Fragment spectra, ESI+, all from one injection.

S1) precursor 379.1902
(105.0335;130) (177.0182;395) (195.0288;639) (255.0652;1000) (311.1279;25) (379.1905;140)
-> Best ion formula, uncertain: C24H27O4+. Estimated probability 0.51. Elutes at 8.0 min.
Peak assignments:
  m/z 105.0335 C7H5O+
  m/z 177.0182 C9H5O4+
  m/z 255.0652 C15H11O4+
  m/z 379.1905 C24H27O4+ (precursor)

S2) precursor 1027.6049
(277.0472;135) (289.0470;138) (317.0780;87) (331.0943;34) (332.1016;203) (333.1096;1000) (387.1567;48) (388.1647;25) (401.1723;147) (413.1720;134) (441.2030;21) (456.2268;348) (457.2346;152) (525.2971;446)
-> Best ion formula, uncertain: C66H84NaO8+. Another ion of the same compound would help confirm this. Estimated probability 0.65. Elutes at 8.0 min.
Peak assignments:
  m/z 277.0472 C15H10NaO4+
  m/z 289.0470 C16H10NaO4+
  m/z 317.0780 C18H14NaO4+
  m/z 332.1016 C19H17NaO4+•
  m/z 333.1096 C19H18NaO4+
  m/z 387.1567 C23H24NaO4+
  m/z 401.1723 C24H26NaO4+
  m/z 413.1720 C25H26NaO4+
  m/z 456.2268 C28H33NaO4+•
  m/z 457.2346 C28H34NaO4+

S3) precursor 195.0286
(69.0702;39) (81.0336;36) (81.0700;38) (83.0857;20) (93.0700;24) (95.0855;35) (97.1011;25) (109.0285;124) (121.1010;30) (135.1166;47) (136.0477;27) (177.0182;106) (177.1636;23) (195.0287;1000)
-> The ion is C9H7O5+. Elutes at 8.0 min.

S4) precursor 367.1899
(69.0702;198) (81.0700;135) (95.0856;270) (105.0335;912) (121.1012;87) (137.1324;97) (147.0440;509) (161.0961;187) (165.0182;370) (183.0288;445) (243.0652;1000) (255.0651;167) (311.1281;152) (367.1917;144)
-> Likely formula C23H26O4 ([M+H]+, ion C23H27O4+). Estimated probability 0.79. Elutes at 8.0 min.
Ranked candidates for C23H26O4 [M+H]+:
  17% CC1(C)CCCC2(C)Oc3c(c(O)cc(O)c3C(=O)c3ccccc3)CC12
  13% 3-geranyl-2,4,6-trihydroxybenzophenone, CC(C)=CCCC(C)=CCc1c(O)cc(O)c(C(=O)c2ccccc2)c1O
  9% CC(C)=CCCC1(C)CCc2c(cc(O)c(C(=O)c3ccccc3)c2O)O1
  61% other
Peak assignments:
  m/z 69.0702 C5H9+
  m/z 81.0700 C6H9+
  m/z 95.0856 C7H11+
  m/z 105.0335 C7H5O+
  m/z 137.1324 C10H17+
  m/z 147.0440 C9H7O2+
  m/z 161.0961 C11H13O+
  m/z 165.0182 C8H5O4+
  m/z 243.0652 C14H11O4+
  m/z 255.0651 C15H11O4+
  m/z 311.1281 C19H19O4+
  m/z 367.1917 C23H27O4+ (precursor)

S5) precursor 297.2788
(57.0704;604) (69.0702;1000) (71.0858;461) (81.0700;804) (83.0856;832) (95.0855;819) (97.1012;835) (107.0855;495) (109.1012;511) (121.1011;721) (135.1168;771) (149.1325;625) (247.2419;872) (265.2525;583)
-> Tentatively the lipid FA 18:1 methyl ester (C19H36O2, [M+H]+). Estimated probability 0.65. Elutes at 8.0 min.
Peak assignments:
  m/z 57.0704 C4H9+
  m/z 69.0702 C5H9+
  m/z 71.0858 C5H11+
  m/z 81.0700 C6H9+
  m/z 83.0856 C6H11+
  m/z 95.0855 C7H11+
  m/z 97.1012 C7H13+
  m/z 107.0855 C8H11+
  m/z 109.1012 C8H13+
  m/z 149.1325 C11H17+
  m/z 247.2419 C18H31+
  m/z 265.2525 C18H33O+

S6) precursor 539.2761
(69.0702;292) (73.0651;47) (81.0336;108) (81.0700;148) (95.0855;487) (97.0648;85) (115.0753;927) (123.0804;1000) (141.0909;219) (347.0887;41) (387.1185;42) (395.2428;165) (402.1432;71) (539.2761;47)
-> Fragments with one fitting formula: 141.0909 C8H13O2+, 123.0804 C8H11O+, 115.0753 C6H11O2+, 97.0648 C6H9O+, 95.0855 C7H11+, 81.0700 C6H9+, 81.0336 C5H5O+, 69.0702 C5H9+. Ranked ion formulas (unconfirmed): C28H44O8P+ (97% of fragment height); C30H39N2O7+ (93% of fragment height). Elutes at 8.1 min.

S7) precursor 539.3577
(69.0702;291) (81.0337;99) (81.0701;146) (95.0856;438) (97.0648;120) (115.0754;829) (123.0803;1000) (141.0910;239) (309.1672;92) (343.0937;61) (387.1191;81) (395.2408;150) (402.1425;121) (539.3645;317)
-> Best ion formula, uncertain: C30H51O8+. Estimated probability 0.78. Elutes at 8.1 min.
Peak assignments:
  m/z 69.0702 C5H9+
  m/z 81.0337 C5H5O+
  m/z 81.0701 C6H9+
  m/z 95.0856 C7H11+
  m/z 97.0648 C6H9O+
  m/z 115.0754 C6H11O2+
  m/z 123.0803 C8H11O+
  m/z 141.0910 C8H13O2+

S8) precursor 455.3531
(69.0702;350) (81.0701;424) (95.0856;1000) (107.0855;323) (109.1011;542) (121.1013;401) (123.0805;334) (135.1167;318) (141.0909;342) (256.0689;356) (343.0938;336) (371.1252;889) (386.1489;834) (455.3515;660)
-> Best ion formula, uncertain: C30H47O3+. Estimated probability 0.88. Elutes at 8.1 min.
Peak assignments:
  m/z 69.0702 C5H9+
  m/z 81.0701 C6H9+
  m/z 95.0856 C7H11+
  m/z 107.0855 C8H11+
  m/z 109.1011 C8H13+
  m/z 123.0805 C8H11O+
  m/z 141.0909 C8H13O2+
  m/z 455.3515 C30H47O3+ (precursor)

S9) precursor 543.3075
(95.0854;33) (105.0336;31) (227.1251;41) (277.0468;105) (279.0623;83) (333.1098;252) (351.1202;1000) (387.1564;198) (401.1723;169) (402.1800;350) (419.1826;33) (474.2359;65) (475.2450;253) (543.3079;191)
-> Mass differences fit C5H8 to 475.2450. Elutes at 8.1 min.

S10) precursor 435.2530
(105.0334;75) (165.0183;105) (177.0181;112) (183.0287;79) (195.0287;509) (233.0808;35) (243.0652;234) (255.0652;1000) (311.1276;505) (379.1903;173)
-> Likely formula C28H34O4 ([M+H]+, ion C28H35O4+). Class: Benzene and substituted derivatives. Estimated probability 0.72. Elutes at 8.1 min.
Peak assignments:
  m/z 105.0334 C7H5O+
  m/z 165.0183 C8H5O4+
  m/z 177.0181 C9H5O4+
  m/z 243.0652 C14H11O4+
  m/z 255.0652 C15H11O4+
  m/z 311.1276 C19H19O4+
  m/z 379.1903 C24H27O4+

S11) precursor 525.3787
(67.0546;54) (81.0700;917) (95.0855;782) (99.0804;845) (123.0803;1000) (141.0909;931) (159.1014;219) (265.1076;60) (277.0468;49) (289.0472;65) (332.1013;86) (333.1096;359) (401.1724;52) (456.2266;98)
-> Best ion formula, uncertain: C30H53O7+. Another ion of the same compound would help confirm this. Estimated probability 0.75. Elutes at 8.2 min.
Peak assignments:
  m/z 67.0546 C5H7+
  m/z 81.0700 C6H9+
  m/z 95.0855 C7H11+
  m/z 99.0804 C6H11O+
  m/z 123.0803 C8H11O+
  m/z 141.0909 C8H13O2+
  m/z 159.1014 C8H15O3+
  m/z 265.1076 C14H17O5+

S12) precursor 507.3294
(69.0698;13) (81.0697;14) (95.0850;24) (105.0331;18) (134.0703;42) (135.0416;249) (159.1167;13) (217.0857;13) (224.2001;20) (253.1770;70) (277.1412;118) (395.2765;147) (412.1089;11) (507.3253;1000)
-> Ranked ion formulas (unconfirmed): C27H48NaO7+ (82% of fragment height). Top candidate: [M+Na]+ of C27H48O7. If C27H48NaO7+: peaks explained: 395.2765 C21H40NaO5+, 277.1412 C14H22NaO4+, 253.1770 C13H26NaO3+, 217.0857 C13H13O3+, 159.1167 C12H15+, 135.0416 C6H8NaO2+, 105.0331 C7H5O+, 95.0850 C7H11+, 81.0697 C6H9+, 69.0698 C5H9+. Elutes at 8.2 min.

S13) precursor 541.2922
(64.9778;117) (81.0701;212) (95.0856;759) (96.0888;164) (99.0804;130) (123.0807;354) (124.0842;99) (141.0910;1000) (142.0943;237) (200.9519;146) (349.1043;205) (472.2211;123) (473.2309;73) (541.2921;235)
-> Fragments with one fitting formula: 141.0910 C8H13O2+, 123.0807 C8H11O+, 99.0804 C6H11O+, 95.0856 C7H11+, 81.0701 C6H9+. Ranked ion formulas (unconfirmed): C30H41N2O7+ (67% of fragment height). Elutes at 8.2 min.

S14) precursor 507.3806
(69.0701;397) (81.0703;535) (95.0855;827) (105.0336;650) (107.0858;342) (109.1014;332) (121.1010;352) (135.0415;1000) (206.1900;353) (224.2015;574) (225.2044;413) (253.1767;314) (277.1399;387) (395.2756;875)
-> Fragments with one fitting formula: 109.1014 C8H13+, 107.0858 C8H11+, 95.0855 C7H11+, 81.0703 C6H9+, 69.0701 C5H9+. Elutes at 8.2 min.

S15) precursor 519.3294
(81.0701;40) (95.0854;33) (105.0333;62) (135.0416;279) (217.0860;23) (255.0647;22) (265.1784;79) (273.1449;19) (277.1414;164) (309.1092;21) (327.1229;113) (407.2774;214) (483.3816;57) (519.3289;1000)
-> Best ion formula, uncertain: C28H48NaO7+. Another ion of the same compound would help confirm this. Estimated probability 0.86. Elutes at 8.2 min.
Peak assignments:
  m/z 81.0701 C6H9+
  m/z 95.0854 C7H11+
  m/z 105.0333 C7H5O+
  m/z 135.0416 C6H8NaO2+
  m/z 217.0860 C13H13O3+
  m/z 277.1414 C14H22NaO4+
  m/z 407.2774 C22H40NaO5+
  m/z 519.3289 C28H48NaO7+ (precursor)

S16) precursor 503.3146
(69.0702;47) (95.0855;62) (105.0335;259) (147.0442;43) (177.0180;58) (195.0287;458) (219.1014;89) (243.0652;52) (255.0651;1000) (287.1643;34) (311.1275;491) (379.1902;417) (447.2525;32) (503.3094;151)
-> Best ion formula, uncertain: C33H43O4+. Estimated probability 0.83. Elutes at 8.3 min.
Peak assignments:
  m/z 69.0702 C5H9+
  m/z 95.0855 C7H11+
  m/z 105.0335 C7H5O+
  m/z 147.0442 C9H7O2+
  m/z 177.0180 C9H5O4+
  m/z 219.1014 C13H15O3+
  m/z 243.0652 C14H11O4+
  m/z 255.0651 C15H11O4+
  m/z 311.1275 C19H19O4+
  m/z 379.1902 C24H27O4+

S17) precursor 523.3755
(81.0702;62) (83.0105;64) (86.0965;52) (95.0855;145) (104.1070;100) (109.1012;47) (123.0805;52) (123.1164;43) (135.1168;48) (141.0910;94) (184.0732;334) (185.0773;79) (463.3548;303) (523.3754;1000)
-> Mass differences fit C2H4O2 to 463.3548. Fragments with one fitting formula: 141.0910 C8H13O2+, 123.1164 C9H15+, 123.0805 C8H11O+, 109.1012 C8H13+, 104.1070 C5H14NO+, 95.0855 C7H11+, 86.0965 C5H12N+, 81.0702 C6H9+. Elutes at 8.3 min.

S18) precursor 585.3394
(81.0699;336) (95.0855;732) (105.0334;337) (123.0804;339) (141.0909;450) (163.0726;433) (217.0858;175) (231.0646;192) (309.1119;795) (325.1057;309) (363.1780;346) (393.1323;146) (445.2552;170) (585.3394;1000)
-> Best ion formula, uncertain: C32H50NaO8+. Estimated probability 0.52. Elutes at 8.3 min.
Peak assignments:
  m/z 81.0699 C6H9+
  m/z 95.0855 C7H11+
  m/z 105.0334 C7H5O+
  m/z 123.0804 C8H11O+
  m/z 141.0909 C8H13O2+
  m/z 163.0726 C8H12NaO2+
  m/z 217.0858 C13H13O3+
  m/z 231.0646 C13H11O4+
  m/z 309.1119 C19H17O4+
  m/z 325.1057 C17H18NaO5+
  m/z 363.1780 C18H28NaO6+
  m/z 445.2552 C24H38NaO6+
  m/z 585.3394 C32H50NaO8+ (precursor)

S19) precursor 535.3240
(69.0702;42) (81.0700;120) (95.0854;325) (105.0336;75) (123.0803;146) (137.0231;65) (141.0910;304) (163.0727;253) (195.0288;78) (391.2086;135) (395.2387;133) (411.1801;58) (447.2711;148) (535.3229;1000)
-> Best ion formula, uncertain: C28H48NaO8+. Another ion of the same compound would help confirm this. Estimated probability 0.76. Elutes at 8.3 min.
Peak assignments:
  m/z 69.0702 C5H9+
  m/z 81.0700 C6H9+
  m/z 95.0854 C7H11+
  m/z 105.0336 C7H5O+
  m/z 123.0803 C8H11O+
  m/z 137.0231 C7H5O3+
  m/z 141.0910 C8H13O2+
  m/z 163.0727 C8H12NaO2+
  m/z 195.0288 C9H7O5+
  m/z 391.2086 C20H32NaO6+
  m/z 447.2711 C24H40NaO6+
  m/z 535.3229 C28H48NaO8+ (precursor)

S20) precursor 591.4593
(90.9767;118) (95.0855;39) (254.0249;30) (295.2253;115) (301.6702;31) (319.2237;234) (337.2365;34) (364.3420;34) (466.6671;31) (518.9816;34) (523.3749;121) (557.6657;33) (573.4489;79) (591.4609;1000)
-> Best ion formula, uncertain: C36H63O6+. This scan alone may not settle the call. Elutes at 8.3 min.

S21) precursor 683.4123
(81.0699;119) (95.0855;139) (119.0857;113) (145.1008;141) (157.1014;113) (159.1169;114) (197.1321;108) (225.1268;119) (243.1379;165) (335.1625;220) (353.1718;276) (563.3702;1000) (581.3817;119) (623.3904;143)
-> Mass differences fit C2H4O2 to 623.3904. Fragments with one fitting formula: 159.1169 C12H15+, 157.1014 C12H13+, 145.1008 C11H13+, 119.0857 C9H11+, 95.0855 C7H11+, 81.0699 C6H9+. Ranked ion formulas (unconfirmed): C33H64O12P+ (100% of fragment height); C38H60NaO9+ (100% of fragment height). Elutes at 8.3 min.

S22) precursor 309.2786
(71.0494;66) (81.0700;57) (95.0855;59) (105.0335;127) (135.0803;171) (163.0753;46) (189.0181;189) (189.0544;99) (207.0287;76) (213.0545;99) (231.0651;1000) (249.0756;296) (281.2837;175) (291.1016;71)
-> The ion is C20H37O2+. This scan alone may not settle the call. Much of the strong signal is not assigned to this ion. Elutes at 8.3 min.

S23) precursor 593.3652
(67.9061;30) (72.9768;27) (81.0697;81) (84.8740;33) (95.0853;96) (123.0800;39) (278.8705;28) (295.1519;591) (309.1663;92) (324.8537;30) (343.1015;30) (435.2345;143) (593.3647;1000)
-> Best ion formula, uncertain: C31H54NaO9+. Estimated probability 0.56. Elutes at 8.3 min.
Peak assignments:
  m/z 81.0697 C6H9+
  m/z 95.0853 C7H11+
  m/z 123.0800 C8H11O+
  m/z 295.1519 C14H24NaO5+
  m/z 309.1663 C15H26NaO5+
  m/z 435.2345 C22H36NaO7+
  m/z 593.3647 C31H54NaO9+ (precursor)

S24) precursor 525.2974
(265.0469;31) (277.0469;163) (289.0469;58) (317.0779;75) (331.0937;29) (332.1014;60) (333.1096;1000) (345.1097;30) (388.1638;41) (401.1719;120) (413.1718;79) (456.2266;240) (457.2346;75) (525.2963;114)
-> Likely formula C33H42O4 ([M+Na]+, ion C33H42NaO4+). Estimated probability 0.85. Elutes at 8.4 min.
Peak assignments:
  m/z 277.0469 C15H10NaO4+
  m/z 289.0469 C16H10NaO4+
  m/z 317.0779 C18H14NaO4+
  m/z 333.1096 C19H18NaO4+
  m/z 401.1719 C24H26NaO4+
  m/z 413.1718 C25H26NaO4+
  m/z 456.2266 C28H33NaO4+•
  m/z 457.2346 C28H34NaO4+
  m/z 525.2963 C33H42NaO4+ (precursor)

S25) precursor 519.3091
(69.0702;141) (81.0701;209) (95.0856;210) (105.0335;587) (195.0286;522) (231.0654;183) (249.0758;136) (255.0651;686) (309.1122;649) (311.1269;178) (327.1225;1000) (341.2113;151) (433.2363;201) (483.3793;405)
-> Fragments with one fitting formula: 95.0856 C7H11+, 81.0701 C6H9+, 69.0702 C5H9+. Ranked ion formulas (unconfirmed): C33H43O5+ (88% of fragment height). Elutes at 8.4 min.

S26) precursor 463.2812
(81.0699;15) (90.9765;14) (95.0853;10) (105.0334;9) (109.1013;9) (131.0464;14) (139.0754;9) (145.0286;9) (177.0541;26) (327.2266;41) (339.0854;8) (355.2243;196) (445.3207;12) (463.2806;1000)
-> Best ion formula, uncertain: C28H40NaO4+. Estimated probability 0.70. Elutes at 8.4 min.
Ranked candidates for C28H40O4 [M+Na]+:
  25% Jiangxienone, CC(C)C(C)C=CC(C)C1CCC2C(=CC(=O)OC3(C)CCC=CC3=O)C(=O)CCC21C
  4% CCCCCC=CCC1OC1C=CC(CC=CCCCC(=O)OC)OCc1ccccc1
  71% other
Peak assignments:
  m/z 81.0699 C6H9+
  m/z 95.0853 C7H11+
  m/z 105.0334 C7H5O+
  m/z 109.1013 C8H13+
  m/z 131.0464 C7H8NaO+
  m/z 139.0754 C8H11O2+
  m/z 145.0286 C9H5O2+
  m/z 177.0541 C10H9O3+
  m/z 355.2243 C21H32NaO3+
  m/z 463.2806 C28H40NaO4+ (precursor)

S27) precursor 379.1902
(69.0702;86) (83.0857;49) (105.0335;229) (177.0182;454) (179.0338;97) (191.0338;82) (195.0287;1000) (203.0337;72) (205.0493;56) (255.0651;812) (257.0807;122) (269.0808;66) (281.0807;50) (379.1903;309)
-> Best ion formula, uncertain: C24H27O4+. Estimated probability 0.51. Elutes at 8.4 min.
Peak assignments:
  m/z 69.0702 C5H9+
  m/z 83.0857 C6H11+
  m/z 105.0335 C7H5O+
  m/z 177.0182 C9H5O4+
  m/z 179.0338 C9H7O4+
  m/z 191.0338 C10H7O4+
  m/z 203.0337 C11H7O4+
  m/z 205.0493 C11H9O4+
  m/z 255.0651 C15H11O4+
  m/z 257.0807 C15H13O4+
  m/z 269.0808 C16H13O4+
  m/z 281.0807 C17H13O4+
  m/z 379.1903 C24H27O4+ (precursor)

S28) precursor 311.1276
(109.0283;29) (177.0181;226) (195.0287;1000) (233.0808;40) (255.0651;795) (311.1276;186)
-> The ion is C19H19O4+. May be an in-source fragment. Estimated probability 0.94. Elutes at 8.4 min.
Peak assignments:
  m/z 177.0181 C9H5O4+
  m/z 233.0808 C13H13O4+
  m/z 255.0651 C15H11O4+
  m/z 311.1276 C19H19O4+ (precursor)

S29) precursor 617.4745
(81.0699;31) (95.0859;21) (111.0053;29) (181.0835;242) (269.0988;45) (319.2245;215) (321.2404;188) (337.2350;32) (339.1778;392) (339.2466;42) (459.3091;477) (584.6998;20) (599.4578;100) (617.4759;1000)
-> Fragments with one fitting formula: 81.0699 C6H9+. Ranked ion formulas (unconfirmed): C36H66NaO6+ (74% of fragment height). Elutes at 8.4 min.

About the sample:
Source given for the study: environmental samples
Acquired on: Q Exactive
Preparation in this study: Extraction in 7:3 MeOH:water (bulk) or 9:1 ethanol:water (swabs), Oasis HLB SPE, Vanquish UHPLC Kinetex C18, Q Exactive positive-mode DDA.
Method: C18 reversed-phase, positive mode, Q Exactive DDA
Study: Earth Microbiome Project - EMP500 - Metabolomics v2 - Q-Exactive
